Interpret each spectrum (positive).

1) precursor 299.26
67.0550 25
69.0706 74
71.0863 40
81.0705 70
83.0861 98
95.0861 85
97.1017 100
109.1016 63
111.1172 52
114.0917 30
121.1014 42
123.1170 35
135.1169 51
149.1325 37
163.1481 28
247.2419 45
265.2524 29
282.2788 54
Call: By mass alone: 123.1170 C9H15+, 111.1172 C8H15+, 109.1016 C8H13+, 97.1017 C7H13+, 95.0861 C7H11+, 83.0861 C6H11+, 81.0705 C6H9+, 71.0863 C5H11+, 69.0706 C5H9+, 67.0550 C5H7+. Retention 34.8 min.

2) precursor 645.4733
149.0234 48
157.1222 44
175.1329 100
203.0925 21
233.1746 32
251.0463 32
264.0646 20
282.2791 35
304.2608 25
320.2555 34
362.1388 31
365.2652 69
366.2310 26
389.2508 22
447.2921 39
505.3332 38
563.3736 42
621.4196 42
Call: Unassigned. Retention 34.8 min.

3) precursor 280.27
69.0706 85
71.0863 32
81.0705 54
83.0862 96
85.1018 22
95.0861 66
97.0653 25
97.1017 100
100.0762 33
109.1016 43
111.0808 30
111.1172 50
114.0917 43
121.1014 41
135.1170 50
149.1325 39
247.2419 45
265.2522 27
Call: By mass alone: 71.0863 C5H11+, 69.0706 C5H9+. Retention 34.8 min.

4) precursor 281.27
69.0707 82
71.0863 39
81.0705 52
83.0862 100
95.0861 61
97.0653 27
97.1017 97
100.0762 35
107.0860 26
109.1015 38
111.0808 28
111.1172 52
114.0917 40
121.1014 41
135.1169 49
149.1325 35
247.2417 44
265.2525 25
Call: By mass alone: 81.0705 C6H9+, 71.0863 C5H11+, 69.0707 C5H9+. Retention 34.8 min.

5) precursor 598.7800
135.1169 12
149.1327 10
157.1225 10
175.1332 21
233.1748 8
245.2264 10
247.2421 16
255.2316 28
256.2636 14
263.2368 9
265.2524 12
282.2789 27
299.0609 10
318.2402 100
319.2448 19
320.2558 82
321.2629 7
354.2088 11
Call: By mass alone: 149.1327 C11H17+, 135.1169 C10H15+. Retention 34.8 min.

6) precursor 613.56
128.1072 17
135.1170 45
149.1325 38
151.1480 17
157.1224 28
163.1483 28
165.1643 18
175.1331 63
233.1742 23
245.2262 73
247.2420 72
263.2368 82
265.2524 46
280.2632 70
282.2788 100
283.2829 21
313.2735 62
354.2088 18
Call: By mass alone: 165.1643 C12H21+, 163.1483 C12H19+, 135.1170 C10H15+, 128.1072 C7H14NO+. Retention 34.8 min.

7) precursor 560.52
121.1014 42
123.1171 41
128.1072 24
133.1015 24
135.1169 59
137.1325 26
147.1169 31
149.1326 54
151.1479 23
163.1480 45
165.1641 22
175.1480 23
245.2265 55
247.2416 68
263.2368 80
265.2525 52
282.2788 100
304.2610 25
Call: By mass alone: 165.1641 C12H21+, 149.1326 C11H17+, 137.1325 C10H17+, 135.1169 C10H15+, 128.1072 C7H14NO+, 123.1171 C9H15+, 121.1014 C9H13+. Retention 34.8 min.

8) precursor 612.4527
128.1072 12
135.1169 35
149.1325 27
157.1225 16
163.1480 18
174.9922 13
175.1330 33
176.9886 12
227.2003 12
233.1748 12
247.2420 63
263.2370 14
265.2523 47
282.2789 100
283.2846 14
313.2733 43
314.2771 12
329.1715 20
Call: By mass alone: 135.1169 C10H15+, 128.1072 C7H14NO+. Retention 34.8 min.

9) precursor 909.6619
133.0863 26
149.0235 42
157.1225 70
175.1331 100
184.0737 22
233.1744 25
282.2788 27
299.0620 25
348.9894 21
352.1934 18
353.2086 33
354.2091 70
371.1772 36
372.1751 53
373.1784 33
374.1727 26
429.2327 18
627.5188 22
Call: Unknown. Retention 34.9 min.

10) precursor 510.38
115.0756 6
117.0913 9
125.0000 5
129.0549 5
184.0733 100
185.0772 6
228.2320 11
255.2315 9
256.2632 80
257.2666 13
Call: By mass alone: 129.0549 C6H9O3+, 117.0913 C6H13O2+, 115.0756 C6H11O2+. Retention 34.9 min.

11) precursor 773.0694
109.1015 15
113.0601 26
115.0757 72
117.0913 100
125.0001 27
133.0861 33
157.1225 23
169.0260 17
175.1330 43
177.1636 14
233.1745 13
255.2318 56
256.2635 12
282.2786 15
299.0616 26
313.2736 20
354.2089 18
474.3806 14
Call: By mass alone: 117.0913 C6H13O2+, 115.0757 C6H11O2+, 113.0601 C6H9O2+, 109.1015 C8H13+. Retention 34.9 min.

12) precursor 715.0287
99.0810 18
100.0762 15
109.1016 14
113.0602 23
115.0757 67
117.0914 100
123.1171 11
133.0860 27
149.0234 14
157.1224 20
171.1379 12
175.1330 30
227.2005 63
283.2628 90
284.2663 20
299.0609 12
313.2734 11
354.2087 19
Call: By mass alone: 123.1171 C9H15+, 117.0914 C6H13O2+, 115.0757 C6H11O2+, 113.0602 C6H9O2+, 109.1016 C8H13+, 100.0762 C5H10NO+, 99.0810 C6H11O+. Retention 34.9 min.

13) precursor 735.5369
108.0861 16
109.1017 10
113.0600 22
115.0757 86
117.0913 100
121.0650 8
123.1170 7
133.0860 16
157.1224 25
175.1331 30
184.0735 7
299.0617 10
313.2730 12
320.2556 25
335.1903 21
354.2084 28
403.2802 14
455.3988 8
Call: By mass alone: 123.1170 C9H15+, 121.0650 C8H9O+, 117.0913 C6H13O2+, 115.0757 C6H11O2+, 113.0600 C6H9O2+, 109.1017 C8H13+. Retention 34.9 min.

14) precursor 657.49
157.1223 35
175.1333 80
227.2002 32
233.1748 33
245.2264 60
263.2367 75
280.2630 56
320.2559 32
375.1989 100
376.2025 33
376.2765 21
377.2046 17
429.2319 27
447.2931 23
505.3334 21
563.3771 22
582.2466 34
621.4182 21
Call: No confident match or formula. Retention 34.9 min.

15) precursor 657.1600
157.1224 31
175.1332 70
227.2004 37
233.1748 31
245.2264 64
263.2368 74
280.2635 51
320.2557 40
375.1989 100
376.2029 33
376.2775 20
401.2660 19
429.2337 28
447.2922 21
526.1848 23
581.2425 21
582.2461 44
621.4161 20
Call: No confident match or formula. Retention 34.9 min.

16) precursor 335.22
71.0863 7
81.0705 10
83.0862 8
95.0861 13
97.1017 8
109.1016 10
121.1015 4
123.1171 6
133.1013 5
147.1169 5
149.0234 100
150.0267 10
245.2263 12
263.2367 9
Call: By mass alone: 123.1171 C9H15+, 109.1016 C8H13+, 97.1017 C7H13+, 95.0861 C7H11+, 83.0862 C6H11+, 81.0705 C6H9+, 71.0863 C5H11+. Retention 34.9 min.

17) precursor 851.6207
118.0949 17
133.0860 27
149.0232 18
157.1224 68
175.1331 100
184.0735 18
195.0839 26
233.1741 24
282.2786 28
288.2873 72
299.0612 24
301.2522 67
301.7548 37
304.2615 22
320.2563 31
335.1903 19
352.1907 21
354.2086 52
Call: No annotation. Retention 34.9 min.

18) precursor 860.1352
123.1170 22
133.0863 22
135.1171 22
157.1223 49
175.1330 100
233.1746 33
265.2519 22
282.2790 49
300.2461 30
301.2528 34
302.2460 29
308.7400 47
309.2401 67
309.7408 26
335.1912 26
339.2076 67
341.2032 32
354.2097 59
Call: By mass alone: 135.1171 C10H15+, 123.1170 C9H15+. Retention 34.9 min.

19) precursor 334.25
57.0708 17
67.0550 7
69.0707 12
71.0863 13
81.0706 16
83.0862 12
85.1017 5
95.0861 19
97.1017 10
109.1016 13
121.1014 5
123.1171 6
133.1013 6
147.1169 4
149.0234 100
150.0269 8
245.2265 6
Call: By mass alone: 123.1171 C9H15+, 109.1016 C8H13+, 97.1017 C7H13+, 95.0861 C7H11+, 85.1017 C6H13+, 83.0862 C6H11+, 81.0706 C6H9+, 71.0863 C5H11+, 69.0707 C5H9+, 67.0550 C5H7+. Retention 34.9 min.

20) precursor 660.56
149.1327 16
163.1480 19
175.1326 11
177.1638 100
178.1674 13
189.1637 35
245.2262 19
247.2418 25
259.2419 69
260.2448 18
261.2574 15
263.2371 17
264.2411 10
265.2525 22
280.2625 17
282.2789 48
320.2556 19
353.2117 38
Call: By mass alone: 149.1327 C11H17+. Retention 35.0 min.

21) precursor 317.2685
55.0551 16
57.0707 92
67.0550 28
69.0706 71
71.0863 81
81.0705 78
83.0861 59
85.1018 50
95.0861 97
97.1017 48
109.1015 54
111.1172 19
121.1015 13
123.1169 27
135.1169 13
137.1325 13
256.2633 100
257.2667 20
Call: By mass alone: 111.1172 C8H15+, 109.1015 C8H13+, 97.1017 C7H13+, 95.0861 C7H11+, 85.1018 C6H13+, 83.0861 C6H11+, 81.0705 C6H9+, 71.0863 C5H11+, 69.0706 C5H9+, 67.0550 C5H7+, 57.0707 C4H9+. Retention 35.0 min.

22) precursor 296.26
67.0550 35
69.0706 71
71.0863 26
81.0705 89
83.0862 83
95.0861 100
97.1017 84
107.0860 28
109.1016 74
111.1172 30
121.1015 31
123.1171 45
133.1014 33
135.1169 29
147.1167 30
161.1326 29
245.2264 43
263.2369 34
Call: By mass alone: 135.1169 C10H15+, 123.1171 C9H15+, 121.1015 C9H13+, 111.1172 C8H15+, 109.1016 C8H13+, 107.0860 C8H11+, 97.1017 C7H13+, 95.0861 C7H11+, 83.0862 C6H11+, 81.0705 C6H9+, 71.0863 C5H11+, 69.0706 C5H9+, 67.0550 C5H7+. Retention 35.0 min.

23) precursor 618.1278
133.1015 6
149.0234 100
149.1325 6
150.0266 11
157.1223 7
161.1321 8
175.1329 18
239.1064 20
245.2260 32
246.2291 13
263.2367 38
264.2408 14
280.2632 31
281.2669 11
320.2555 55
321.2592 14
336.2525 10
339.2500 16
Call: No annotation. Retention 35.0 min.

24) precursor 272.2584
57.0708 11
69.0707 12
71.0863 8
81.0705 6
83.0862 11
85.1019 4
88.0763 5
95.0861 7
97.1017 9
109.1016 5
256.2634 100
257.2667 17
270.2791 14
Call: By mass alone: 97.1017 C7H13+, 88.0763 C4H10NO+, 83.0862 C6H11+, 71.0863 C5H11+, 69.0707 C5H9+. Retention 35.0 min.

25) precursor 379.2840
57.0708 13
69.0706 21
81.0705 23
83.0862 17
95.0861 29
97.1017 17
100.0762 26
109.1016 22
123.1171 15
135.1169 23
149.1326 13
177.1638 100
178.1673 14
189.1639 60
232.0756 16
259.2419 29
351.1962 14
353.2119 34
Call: By mass alone: 149.1326 C11H17+, 135.1169 C10H15+, 123.1171 C9H15+, 109.1016 C8H13+, 100.0762 C5H10NO+, 97.1017 C7H13+, 95.0861 C7H11+, 83.0862 C6H11+, 81.0705 C6H9+, 69.0706 C5H9+. Retention 35.0 min.

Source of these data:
Sample origin: Entotheonella (enriched from Theonella swinhoei)
MS platform: Q Exactive
Title: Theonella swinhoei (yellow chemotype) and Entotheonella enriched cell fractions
